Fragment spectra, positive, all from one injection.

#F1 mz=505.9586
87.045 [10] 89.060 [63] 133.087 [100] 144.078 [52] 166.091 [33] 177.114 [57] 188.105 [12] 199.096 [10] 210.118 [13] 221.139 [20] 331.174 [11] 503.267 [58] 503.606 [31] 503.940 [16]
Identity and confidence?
Low-mass fragments fit 89.060 C4H9O2+, 87.045 C4H7O2+. tR 290 s.

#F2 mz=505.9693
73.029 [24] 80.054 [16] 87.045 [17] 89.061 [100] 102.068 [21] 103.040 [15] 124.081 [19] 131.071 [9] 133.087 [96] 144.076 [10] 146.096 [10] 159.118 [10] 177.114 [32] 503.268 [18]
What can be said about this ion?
Low-mass fragments fit 89.061 C4H9O2+, 87.045 C4H7O2+, 73.029 C3H5O2+. tR 291 s.

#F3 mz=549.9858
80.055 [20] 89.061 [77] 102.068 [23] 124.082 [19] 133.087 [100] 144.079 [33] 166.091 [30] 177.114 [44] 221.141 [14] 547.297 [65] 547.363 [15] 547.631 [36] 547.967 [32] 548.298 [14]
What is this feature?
Low-mass fragments fit 89.061 C4H9O2+. tR 295 s.

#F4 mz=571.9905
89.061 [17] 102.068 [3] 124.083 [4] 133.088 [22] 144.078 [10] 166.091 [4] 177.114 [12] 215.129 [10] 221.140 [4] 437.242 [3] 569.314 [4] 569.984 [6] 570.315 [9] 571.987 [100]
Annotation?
Low-mass fragments fit 89.061 C4H9O2+. tR 296 s.

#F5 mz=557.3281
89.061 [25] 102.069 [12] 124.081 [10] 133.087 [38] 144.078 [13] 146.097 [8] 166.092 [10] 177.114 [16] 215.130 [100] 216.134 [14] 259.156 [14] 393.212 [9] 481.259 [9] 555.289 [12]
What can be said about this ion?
Low-mass fragments fit 146.097 C10H12N+, 89.061 C4H9O2+. tR 296 s.

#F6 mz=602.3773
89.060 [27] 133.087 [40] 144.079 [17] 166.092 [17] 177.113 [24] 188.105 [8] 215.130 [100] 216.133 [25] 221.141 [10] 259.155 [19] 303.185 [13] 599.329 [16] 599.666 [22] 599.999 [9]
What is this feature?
Best ion formula, uncertain: C27H56NO13+. This ion alone may not settle the call. Estimated probability 0.72. tR 298 s.

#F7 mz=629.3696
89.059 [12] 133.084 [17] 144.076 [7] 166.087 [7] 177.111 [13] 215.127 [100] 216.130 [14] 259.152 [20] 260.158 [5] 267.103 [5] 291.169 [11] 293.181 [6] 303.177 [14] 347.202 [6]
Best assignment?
Ion C29H57O14+, likely [M+H]+ of C29H56O14; structure open. A better scan would help confirm this. Estimated probability 0.88. tR 301 s.
Structure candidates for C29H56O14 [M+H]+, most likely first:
- O=C(O)CCCCCCCC(=O)OCCOCCOCCOCCOCCOCCOCCOCCOCCOCCO (in silico): 12%
- O=C(CCCCCCCC(=O)OCCOCCOCCOCCOCCO)OCCOCCOCCOCCOCCO (in silico): 3%
- O=C(CCCCCCCC(=O)OCCOCCOCCOCCOCCOCCO)OCCOCCOCCOCCO (in silico): 3%
- other: 82%

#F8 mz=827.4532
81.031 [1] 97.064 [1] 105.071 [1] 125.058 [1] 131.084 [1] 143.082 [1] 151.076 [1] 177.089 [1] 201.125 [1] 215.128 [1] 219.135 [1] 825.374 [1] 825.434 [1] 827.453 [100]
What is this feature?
[M+Na]+ of C44H68O13; best candidate, uncertain: Okadaic acid, C=C1C(O)C2OC3(CCC(C=CC(C)C4CC(C)=CC5(OC(CC(C)(O)C(=O)O)CCC5O)O4)O3)CCC2OC1C(O)CC(C)C1OC2(CCCCO2)CCC1C. Estimated probability 0.58. tR 308 s.
Structure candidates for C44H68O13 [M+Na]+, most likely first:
- Okadaic acid, C=C1C(O)C2OC3(CCC(C=CC(C)C4CC(C)=CC5(OC(CC(C)(O)C(=O)O)CCC5O)O4)O3)CCC2OC1C(O)CC(C)C1OC2(CCCCO2)CCC1C: 58%
- C=C1C(O)C2OC3(CCC(C=CC(C)C4CC(C)=CC5(OC(CC(C)(O)C(=O)O)CCC5O)O4)O3)CCC2OC1C(O)CC(C)C1COC2(CCCCO2)CC1C: 7%
- C=C1C(O)C2OC3(CCC(C=CC(C)C4CC(C)=CC5(CCC(O)C(CC(C)(O)C(=O)O)O5)O4)O3)CCC2OC1C(O)CC(C)C1OC2(CCCCO2)CCC1C: 7%
- other: 28%

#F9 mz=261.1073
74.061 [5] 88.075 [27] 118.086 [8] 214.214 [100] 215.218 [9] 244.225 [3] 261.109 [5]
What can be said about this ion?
Low-mass fragments fit 118.086 C5H12NO2+, 88.075 C4H10NO+. tR 312 s.

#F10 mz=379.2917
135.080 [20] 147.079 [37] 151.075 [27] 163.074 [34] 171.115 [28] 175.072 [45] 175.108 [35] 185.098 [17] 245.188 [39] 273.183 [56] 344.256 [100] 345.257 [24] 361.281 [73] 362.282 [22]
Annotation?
Losses from the precursor: H2O to 361.281, H2O + NH3 to 344.256. tR 327 s.

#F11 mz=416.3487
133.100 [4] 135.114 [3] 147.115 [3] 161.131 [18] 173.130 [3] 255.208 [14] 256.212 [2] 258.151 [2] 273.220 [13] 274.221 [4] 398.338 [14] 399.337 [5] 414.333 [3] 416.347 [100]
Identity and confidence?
Losses from the precursor: H2O to 398.338. tR 338 s.

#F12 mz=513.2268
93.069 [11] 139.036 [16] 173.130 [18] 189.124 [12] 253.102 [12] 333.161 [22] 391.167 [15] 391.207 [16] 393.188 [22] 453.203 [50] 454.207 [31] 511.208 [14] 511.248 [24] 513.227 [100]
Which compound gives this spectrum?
Losses from the precursor: C2H4O2 to 453.203, C6H12O6 to 333.161. Low-mass fragments fit 93.069 C7H9+. tR 339 s.

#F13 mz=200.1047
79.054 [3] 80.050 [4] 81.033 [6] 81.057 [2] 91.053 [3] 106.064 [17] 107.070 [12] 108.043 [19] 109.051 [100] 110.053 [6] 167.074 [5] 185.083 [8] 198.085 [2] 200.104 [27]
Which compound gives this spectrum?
Low-mass fragments fit 107.070 C4H11O3+. Ranked ion formulas (unconfirmed): C6H19NO4P+, score 0.32. tR 341 s.

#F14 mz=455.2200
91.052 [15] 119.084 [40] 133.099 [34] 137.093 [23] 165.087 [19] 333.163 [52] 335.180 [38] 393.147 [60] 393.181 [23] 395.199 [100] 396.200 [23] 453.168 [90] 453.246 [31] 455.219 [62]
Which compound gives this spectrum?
Losses from the precursor: C2H4O2 to 395.199. tR 349 s.

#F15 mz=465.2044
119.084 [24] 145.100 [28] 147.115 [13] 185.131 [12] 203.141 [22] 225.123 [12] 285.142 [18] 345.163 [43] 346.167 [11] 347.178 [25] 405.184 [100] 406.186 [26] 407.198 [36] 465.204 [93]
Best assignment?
Losses from the precursor: C2H4O2 to 405.184, C6H12O6 to 285.142. tR 356 s.

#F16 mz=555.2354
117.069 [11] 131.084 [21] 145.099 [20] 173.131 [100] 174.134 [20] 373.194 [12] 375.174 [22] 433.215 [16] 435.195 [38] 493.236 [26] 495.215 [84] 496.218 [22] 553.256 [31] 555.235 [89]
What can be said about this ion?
Losses from the precursor: C2H4O2 to 495.215, C6H12O6 to 375.174. tR 376 s.

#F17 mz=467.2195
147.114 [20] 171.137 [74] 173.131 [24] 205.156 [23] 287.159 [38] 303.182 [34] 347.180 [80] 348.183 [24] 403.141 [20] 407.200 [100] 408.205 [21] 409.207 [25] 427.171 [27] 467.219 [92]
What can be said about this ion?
Losses from the precursor: C2H4O2 to 407.200. tR 377 s.

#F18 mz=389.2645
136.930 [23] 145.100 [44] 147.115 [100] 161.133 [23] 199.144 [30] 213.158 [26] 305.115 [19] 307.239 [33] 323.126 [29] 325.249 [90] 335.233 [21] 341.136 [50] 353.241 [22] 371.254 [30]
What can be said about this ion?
Losses from the precursor: H2O to 371.254, 2 H2O to 353.241, 3 H2O to 335.233, CH2O2 + H2O to 325.249. Low-mass fragments fit 161.133 C12H17+. tR 379 s.

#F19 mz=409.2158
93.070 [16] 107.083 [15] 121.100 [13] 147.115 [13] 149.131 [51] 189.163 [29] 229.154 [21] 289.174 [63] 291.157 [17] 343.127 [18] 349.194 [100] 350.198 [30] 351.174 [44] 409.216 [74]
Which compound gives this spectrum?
Losses from the precursor: C2H4O2 to 349.194, C6H12O6 to 229.154. Low-mass fragments fit 93.070 C7H9+. tR 383 s.

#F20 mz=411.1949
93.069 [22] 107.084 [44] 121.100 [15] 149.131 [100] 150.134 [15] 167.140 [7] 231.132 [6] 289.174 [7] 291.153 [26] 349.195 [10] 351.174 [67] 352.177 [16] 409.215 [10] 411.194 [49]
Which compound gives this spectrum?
Losses from the precursor: C2H4O2 to 351.174. Ion C19H32NaO8+, likely [M+Na]+ of C19H32O8; structure open. Estimated probability 0.79. tR 386 s.

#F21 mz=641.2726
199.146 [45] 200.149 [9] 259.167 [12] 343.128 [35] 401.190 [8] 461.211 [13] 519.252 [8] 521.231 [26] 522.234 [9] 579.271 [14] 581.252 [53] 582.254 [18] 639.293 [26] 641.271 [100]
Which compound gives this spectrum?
Losses from the precursor: C2H4O2 to 581.252, C6H12O6 to 461.211. tR 388 s.

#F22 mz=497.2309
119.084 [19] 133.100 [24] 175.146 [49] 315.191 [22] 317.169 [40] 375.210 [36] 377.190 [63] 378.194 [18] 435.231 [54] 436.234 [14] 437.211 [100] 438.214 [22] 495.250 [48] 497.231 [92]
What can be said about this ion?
Losses from the precursor: C2H4O2 to 437.211, C6H12O6 to 317.169. tR 391 s.

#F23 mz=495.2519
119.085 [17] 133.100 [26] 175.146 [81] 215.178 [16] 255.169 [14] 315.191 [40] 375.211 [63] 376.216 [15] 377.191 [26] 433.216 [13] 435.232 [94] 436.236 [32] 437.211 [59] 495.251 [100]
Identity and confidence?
Losses from the precursor: C2H4O2 to 435.232, C6H12O6 to 315.191. tR 397 s.

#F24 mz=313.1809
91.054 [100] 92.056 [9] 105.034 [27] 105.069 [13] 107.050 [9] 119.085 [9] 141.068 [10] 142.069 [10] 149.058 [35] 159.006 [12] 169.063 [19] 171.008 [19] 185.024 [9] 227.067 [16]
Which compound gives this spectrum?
Ion C20H25O3+, likely [M+H]+ of C20H24O3; structure open. Estimated probability 0.83. tR 398 s.

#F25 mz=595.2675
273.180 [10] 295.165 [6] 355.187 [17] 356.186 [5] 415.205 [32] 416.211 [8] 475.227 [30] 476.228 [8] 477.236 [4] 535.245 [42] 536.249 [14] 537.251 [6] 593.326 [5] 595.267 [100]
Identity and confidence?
Losses from the precursor: C2H4O2 to 535.245, C6H12O6 to 415.205. tR 404 s.

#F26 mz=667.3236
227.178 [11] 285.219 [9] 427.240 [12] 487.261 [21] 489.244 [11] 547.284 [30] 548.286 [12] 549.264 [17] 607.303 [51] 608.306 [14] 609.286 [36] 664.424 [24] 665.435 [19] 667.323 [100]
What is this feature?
Losses from the precursor: C2H4O2 to 607.303, C6H12O6 to 487.261. tR 417 s.

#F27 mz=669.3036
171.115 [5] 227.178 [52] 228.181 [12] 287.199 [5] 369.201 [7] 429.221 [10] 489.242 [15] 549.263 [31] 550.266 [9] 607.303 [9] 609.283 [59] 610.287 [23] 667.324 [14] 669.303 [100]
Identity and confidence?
Losses from the precursor: C2H4O2 to 609.283, C6H12O6 to 489.242. Fragments: 609.283 C29H46NaO12+, 549.263 C27H42NaO10+. Best ion formula, uncertain: C31H50NaO14+. Estimated probability 0.71. tR 422 s.

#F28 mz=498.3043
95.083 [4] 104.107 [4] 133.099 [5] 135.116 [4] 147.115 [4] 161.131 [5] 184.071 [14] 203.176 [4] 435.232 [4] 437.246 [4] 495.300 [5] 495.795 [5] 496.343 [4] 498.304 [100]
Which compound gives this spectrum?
Low-mass fragments fit 104.107 C5H14NO+. tR 424 s.

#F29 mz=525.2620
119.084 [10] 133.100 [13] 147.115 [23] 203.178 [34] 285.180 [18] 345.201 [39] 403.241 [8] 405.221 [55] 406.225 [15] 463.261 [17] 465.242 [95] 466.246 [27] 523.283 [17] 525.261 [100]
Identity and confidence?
Losses from the precursor: C2H4O2 to 465.242, C6H12O6 to 345.201. tR 429 s.

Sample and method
Organism or sample type: Homo sapiens
Instrument: maXis
Preparation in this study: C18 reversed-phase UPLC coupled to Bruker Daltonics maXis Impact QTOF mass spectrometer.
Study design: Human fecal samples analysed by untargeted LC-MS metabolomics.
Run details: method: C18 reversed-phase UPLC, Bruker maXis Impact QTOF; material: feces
Study: ONR - Human- QTOF
Keywords: human, fecal
Repository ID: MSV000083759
